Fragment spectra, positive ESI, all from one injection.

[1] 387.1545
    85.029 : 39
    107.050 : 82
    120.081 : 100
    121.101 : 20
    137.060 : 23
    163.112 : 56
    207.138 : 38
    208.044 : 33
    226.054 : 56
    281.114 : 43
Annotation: By mass alone: 163.112 C11H15O+, 137.060 C8H9O2+, 121.101 C9H13+, 120.081 C8H10N+, 107.050 C7H7O+, 85.029 C4H5O2+. Possible markers: 120.081 (phenylalanine immonium). tR 383 s.

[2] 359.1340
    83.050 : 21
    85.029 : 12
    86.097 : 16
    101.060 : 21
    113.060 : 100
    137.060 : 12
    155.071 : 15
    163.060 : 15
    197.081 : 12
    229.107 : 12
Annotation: Losses from the precursor: C6H10O5 to 197.081. By mass alone: 155.071 C8H11O3+, 113.060 C6H9O2+, 101.060 C5H9O2+, 86.097 C5H12N+, 85.029 C4H5O2+, 83.050 C5H7O+. Possible markers: 86.097 (leucine or isoleucine immonium). tR 382 s.

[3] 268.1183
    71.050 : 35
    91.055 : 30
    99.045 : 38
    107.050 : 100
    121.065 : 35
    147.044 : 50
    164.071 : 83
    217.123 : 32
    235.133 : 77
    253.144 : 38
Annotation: Tentative composition C13H18NO5+. (p = 0.90). tR 380 s.
Peak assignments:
  164.071 = C9H10NO2+
  147.044 = C9H7O2+
  121.065 = C8H9O+
  107.050 = C7H7O+
  99.045 = C5H7O2+
  91.055 = C7H7+
  71.050 = C4H7O+

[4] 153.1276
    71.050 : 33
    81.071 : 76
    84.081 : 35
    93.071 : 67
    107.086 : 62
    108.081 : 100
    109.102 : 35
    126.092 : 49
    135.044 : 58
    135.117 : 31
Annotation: Losses from the precursor: H2O to 135.117, C2H6O to 107.086. By mass alone: 135.117 C10H15+, 109.102 C8H13+, 108.081 C7H10N+, 107.086 C8H11+, 93.071 C7H9+, 84.081 C5H10N+, 81.071 C6H9+, 71.050 C4H7O+. Possible markers: 84.081 (lysine or pipecolate immonium). tR 384 s.

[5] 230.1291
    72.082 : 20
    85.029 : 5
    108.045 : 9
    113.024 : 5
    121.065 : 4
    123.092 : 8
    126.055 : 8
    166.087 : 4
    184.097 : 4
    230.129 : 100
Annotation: Tentative formulas, best first: C13H16N3O+ 0.64. The first would be C13H15N3O as [M+H]+. Under C13H16N3O+: fragment formulas: 123.092 C7H11N2+, 121.065 C8H9O+, 108.045 C6H6NO+, 72.082 C4H10N+. tR 384 s.

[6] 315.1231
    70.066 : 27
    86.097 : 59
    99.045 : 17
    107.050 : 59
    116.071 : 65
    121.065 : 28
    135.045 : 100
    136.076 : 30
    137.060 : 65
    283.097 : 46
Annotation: Losses from the precursor: CH4O to 283.097. By mass alone: 137.060 C8H9O2+, 121.065 C8H9O+, 116.071 C5H10NO2+, 107.050 C7H7O+, 99.045 C5H7O2+, 86.097 C5H12N+, 70.066 C4H8N+. Possible markers: 86.097 (leucine or isoleucine immonium), 70.066 (proline immonium). tR 375 s.

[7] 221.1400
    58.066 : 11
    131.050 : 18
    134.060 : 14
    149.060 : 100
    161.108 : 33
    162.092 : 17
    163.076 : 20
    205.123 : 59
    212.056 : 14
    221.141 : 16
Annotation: By mass alone: 162.092 C10H12NO+, 161.108 C10H13N2+. tR 384 s.

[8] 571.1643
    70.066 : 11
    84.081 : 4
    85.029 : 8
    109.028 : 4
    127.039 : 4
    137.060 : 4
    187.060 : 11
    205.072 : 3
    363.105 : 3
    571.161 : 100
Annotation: By mass alone: 127.039 C6H7O3+, 109.028 C6H5O2+, 85.029 C4H5O2+, 84.081 C5H10N+, 70.066 C4H8N+. Possible markers: 84.081 (lysine or pipecolate immonium), 70.066 (proline immonium). tR 374 s.

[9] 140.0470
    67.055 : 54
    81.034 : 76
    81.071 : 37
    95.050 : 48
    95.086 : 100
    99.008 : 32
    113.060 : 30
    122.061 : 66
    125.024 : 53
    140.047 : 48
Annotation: By mass alone: 125.024 C6H5O3+, 99.008 C4H3O3+, 95.050 C6H7O+, 81.034 C5H5O+. tR 375 s.

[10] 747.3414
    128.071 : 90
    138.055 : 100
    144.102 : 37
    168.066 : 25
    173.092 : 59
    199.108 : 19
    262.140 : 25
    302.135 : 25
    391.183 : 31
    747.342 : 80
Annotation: Likely formula C31H50N6O15 ([M+H]+, ion C31H51N6O15+). (p = 0.75). tR 381 s.
Peak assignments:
  747.342 = precursor
  302.135 = C12H20N3O6+
  262.140 = C10H20N3O5+
  199.108 = C9H15N2O3+
  173.092 = C7H13N2O3+
  168.066 = C8H10NO3+
  144.102 = C7H14NO2+
  138.055 = C7H8NO2+
  128.071 = C6H10NO2+

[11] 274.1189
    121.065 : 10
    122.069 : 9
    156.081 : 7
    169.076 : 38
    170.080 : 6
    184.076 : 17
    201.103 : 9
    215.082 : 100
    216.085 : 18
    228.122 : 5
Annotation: Tentative composition C14H16N3O3+. This ion alone may not settle the call. (p = 0.52). tR 379 s.
Peak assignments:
  215.082 = C12H11N2O2+ loss of C2H5NO
  201.103 = C12H13N2O+ loss of C2H3NO2
  184.076 = C12H10NO+ loss of C2H6N2O2
  169.076 = C11H9N2+
  156.081 = C11H10N+
  121.065 = C8H9O+

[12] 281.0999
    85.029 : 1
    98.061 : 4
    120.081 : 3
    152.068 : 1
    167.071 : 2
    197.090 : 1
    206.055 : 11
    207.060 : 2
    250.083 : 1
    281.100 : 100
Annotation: By mass alone: 120.081 C8H10N+, 98.061 C5H8NO+, 85.029 C4H5O2+. Possible markers: 120.081 (phenylalanine immonium). tR 378 s.

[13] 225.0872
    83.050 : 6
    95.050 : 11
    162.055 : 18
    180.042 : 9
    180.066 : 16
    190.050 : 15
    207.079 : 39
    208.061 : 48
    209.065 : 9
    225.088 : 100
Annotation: Likely formula C10H12N2O4 ([M+H]+, ion C10H13N2O4+). (p = 0.74). tR 376 s.
Peak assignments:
  225.088 = precursor
  208.061 = C10H10NO4+ loss of NH3
  190.050 = C10H8NO3+ loss of H2O + NH3
  180.066 = C9H10NO3+ loss of CH3NO
  180.042 = C9H8O4+•
  162.055 = C9H8NO2+ loss of CH5NO2
  95.050 = C6H7O+
  83.050 = C5H7O+

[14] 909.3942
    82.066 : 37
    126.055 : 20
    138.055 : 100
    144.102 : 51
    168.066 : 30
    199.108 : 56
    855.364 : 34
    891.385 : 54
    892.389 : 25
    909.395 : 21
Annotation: Losses from the precursor: 3 H2O to 855.364. By mass alone: 168.066 C8H10NO3+, 144.102 C7H14NO2+, 138.055 C7H8NO2+, 126.055 C6H8NO2+, 82.066 C5H8N+. tR 379 s.

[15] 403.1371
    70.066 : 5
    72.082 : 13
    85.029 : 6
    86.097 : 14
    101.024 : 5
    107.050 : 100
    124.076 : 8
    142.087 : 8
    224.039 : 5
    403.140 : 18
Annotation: By mass alone: 142.087 C7H12NO2+, 124.076 C7H10NO+, 107.050 C7H7O+, 86.097 C5H12N+, 85.029 C4H5O2+. tR 377 s.

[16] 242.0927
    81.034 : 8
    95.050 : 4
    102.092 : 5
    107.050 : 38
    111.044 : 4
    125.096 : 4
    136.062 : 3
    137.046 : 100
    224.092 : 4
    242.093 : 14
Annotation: By mass alone: 107.050 C7H7O+, 81.034 C5H5O+. tR 383 s.

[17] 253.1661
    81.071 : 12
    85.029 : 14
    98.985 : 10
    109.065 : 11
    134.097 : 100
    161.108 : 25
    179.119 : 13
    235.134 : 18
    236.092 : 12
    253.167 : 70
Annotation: Tentative composition C12H21N4O2+. The call may need more than this one scan. (p = 0.60). tR 376 s.
Ranked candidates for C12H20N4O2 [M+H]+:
  Hexazinone, CN(C)c1nc(=O)n(C2CCCCC2)c(=O)n1C: 35%
  not listed: 65%
Peak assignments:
  253.167 = precursor
  179.119 = C10H15N2O+ loss of C2H6N2O
  161.108 = C10H13N2+ loss of C2H8N2O2
  134.097 = C9H12N+
  109.065 = C7H9O+
  85.029 = C4H5O2+
  81.071 = C6H9+

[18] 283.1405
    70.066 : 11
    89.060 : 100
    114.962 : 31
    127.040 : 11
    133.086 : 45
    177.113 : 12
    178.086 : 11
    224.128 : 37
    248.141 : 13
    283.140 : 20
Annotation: Tentative formulas, best first: C12H19N4O4+ 0.40. By mass alone: 133.086 C6H13O3+, 89.060 C4H9O2+, 70.066 C4H8N+. Possible markers: 133.086 (polyethylene glycol unit), 89.060 (polyethylene glycol unit). tR 382 s.

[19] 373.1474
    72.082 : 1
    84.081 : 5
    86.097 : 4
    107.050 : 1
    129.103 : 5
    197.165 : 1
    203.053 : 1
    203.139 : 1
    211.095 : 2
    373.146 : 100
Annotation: Losses from the precursor: C6H10O5 to 211.095. By mass alone: 129.103 C6H13N2O+, 107.050 C7H7O+, 86.097 C5H12N+, 84.081 C5H10N+. Possible markers: 86.097 (leucine or isoleucine immonium), 84.081 (lysine or pipecolate immonium). tR 379 s.

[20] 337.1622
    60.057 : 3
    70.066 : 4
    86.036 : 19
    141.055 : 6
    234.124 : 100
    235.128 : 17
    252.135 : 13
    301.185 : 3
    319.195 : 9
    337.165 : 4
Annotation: By mass alone: 141.055 C7H9O3+. tR 384 s.

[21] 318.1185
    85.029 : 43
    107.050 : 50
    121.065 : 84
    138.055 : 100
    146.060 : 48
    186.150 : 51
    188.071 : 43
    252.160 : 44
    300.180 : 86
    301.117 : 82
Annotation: Tentative composition C13H20NO8+. (p = 0.79). tR 381 s.
Peak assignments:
  301.117 = C13H19NO7+•
  188.071 = C11H10NO2+
  186.150 = C10H20NO2+
  146.060 = C9H8NO+
  138.055 = C7H8NO2+
  121.065 = C8H9O+
  107.050 = C7H7O+
  85.029 = C4H5O2+

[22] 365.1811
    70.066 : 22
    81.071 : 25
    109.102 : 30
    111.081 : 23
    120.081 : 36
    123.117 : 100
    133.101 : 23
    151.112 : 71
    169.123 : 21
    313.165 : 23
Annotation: By mass alone: 169.123 C10H17O2+, 151.112 C10H15O+, 133.101 C10H13+, 123.117 C9H15+, 120.081 C8H10N+, 111.081 C7H11O+, 109.102 C8H13+, 81.071 C6H9+, 70.066 C4H8N+. Possible markers: 120.081 (phenylalanine immonium), 70.066 (proline immonium). tR 377 s.

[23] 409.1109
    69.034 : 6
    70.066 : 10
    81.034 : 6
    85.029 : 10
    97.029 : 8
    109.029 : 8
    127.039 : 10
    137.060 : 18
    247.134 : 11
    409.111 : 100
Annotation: By mass alone: 127.039 C6H7O3+, 109.029 C6H5O2+, 97.029 C5H5O2+, 85.029 C4H5O2+, 81.034 C5H5O+, 70.066 C4H8N+, 69.034 C4H5O+. Possible markers: 70.066 (proline immonium). tR 384 s.

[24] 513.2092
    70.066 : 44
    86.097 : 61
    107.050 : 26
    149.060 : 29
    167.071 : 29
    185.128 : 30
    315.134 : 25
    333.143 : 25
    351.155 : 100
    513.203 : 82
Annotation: By mass alone: 107.050 C7H7O+, 86.097 C5H12N+, 70.066 C4H8N+. Possible markers: 86.097 (leucine or isoleucine immonium), 70.066 (proline immonium). tR 380 s.

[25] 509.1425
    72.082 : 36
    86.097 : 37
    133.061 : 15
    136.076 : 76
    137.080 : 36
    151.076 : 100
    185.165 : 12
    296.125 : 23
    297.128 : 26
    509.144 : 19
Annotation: By mass alone: 136.076 C8H10NO+, 86.097 C5H12N+, 72.082 C4H10N+. Possible markers: 136.076 (tyrosine immonium), 86.097 (leucine or isoleucine immonium). tR 380 s.

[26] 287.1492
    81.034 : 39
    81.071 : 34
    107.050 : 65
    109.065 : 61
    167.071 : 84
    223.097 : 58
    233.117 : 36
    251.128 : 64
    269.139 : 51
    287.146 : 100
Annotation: Losses from the precursor: H2O to 269.139, 2 H2O to 251.128, 3 H2O to 233.117. By mass alone: 109.065 C7H9O+, 107.050 C7H7O+, 81.071 C6H9+. tR 376 s.

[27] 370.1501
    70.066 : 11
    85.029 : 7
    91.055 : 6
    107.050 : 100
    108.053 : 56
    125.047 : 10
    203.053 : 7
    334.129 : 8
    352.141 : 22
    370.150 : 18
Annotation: Likely formula C17H23NO8 ([M+H]+, ion C17H24NO8+). (p = 0.75). tR 378 s.
Peak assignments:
  370.150 = precursor
  352.141 = C17H22NO7+ loss of H2O
  107.050 = C7H7O+
  91.055 = C7H7+
  85.029 = C4H5O2+
  70.066 = C4H8N+

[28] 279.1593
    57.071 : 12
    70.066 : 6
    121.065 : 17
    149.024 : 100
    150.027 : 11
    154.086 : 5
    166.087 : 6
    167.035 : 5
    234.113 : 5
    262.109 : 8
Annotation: Likely formula C16H22O4 ([M+H]+, ion C16H23O4+). (p = 0.90). tR 374 s.
Ranked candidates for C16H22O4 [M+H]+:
  Diisobutyl phthalate, CC(C)COC(=O)c1ccccc1C(=O)OCC(C)C: 10%
  Octyl hydrogen phthalate, CCCCCCCCOC(=O)c1ccccc1C(=O)O: 10%
  Dibutyl phthalate, CCCCOC(=O)c1ccccc1C(=O)OCCCC: 7%
  not listed: 73%
Peak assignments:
  167.035 = C8H7O4+
  149.024 = C8H5O3+
  121.065 = C8H9O+
  57.071 = C4H9+

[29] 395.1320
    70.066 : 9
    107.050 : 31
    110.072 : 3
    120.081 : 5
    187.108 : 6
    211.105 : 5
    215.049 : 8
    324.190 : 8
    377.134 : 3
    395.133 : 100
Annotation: By mass alone: 120.081 C8H10N+, 110.072 C5H8N3+, 107.050 C7H7O+, 70.066 C4H8N+. Possible markers: 120.081 (phenylalanine immonium), 70.066 (proline immonium). tR 380 s.

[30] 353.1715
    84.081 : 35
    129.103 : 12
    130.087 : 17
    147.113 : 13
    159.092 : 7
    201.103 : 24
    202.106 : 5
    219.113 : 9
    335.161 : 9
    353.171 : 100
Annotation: Likely formula C17H24N2O6 ([M+H]+, ion C17H25N2O6+). A better scan would help confirm this. (p = 0.79). tR 382 s.
Peak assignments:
  353.171 = precursor
  335.161 = C17H23N2O5+ loss of H2O
  219.113 = C12H15N2O2+
  201.103 = C12H13N2O+
  159.092 = C10H11N2+
  147.113 = C6H15N2O2+
  130.087 = C6H12NO2+
  129.103 = C6H13N2O+
  84.081 = C5H10N+

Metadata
Species: Cyrtopodium glutiniferum
Mass spectrometer: Q Exactive Plus
Preparation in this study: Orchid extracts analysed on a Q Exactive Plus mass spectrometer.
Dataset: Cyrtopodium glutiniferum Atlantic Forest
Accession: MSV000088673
